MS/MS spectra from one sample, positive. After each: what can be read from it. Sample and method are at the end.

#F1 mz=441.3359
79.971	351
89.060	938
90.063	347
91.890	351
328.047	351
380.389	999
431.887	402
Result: Best ion formula, uncertain: C29H45O3+. A better scan would help confirm this. It comes off at 6.0 min.

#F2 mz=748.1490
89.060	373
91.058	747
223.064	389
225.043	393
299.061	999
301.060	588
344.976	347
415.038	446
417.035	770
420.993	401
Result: Small ions: 89.060 C4H9O2+. Often a marker: 89.060 (polyethylene glycol unit); isomers are possible. It comes off at 6.4 min.

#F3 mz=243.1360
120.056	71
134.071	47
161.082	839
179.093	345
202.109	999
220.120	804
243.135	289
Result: Best ion formula, uncertain: C12H15N6+. This ion alone may not settle the call. Confidence 0.90. It comes off at 7.2 min.
Peak assignments: 243.135 = C12H15N6+ precursor; 202.109 = C10H12N5+; 161.082 = C8H9N4+; 134.071 = C7H8N3+; 120.056 = C6H6N3+

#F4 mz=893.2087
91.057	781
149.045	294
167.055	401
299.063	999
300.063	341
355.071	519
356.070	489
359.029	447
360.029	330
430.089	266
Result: Likely siloxane background ion. Confidence 0.95. It comes off at 7.8 min.

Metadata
Mass spectrometer: Q Exactive
Study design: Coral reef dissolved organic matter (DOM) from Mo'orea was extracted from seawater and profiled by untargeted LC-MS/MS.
Method: Q Exactive LC-MS/MS, PPL extract
Run type: blank
Data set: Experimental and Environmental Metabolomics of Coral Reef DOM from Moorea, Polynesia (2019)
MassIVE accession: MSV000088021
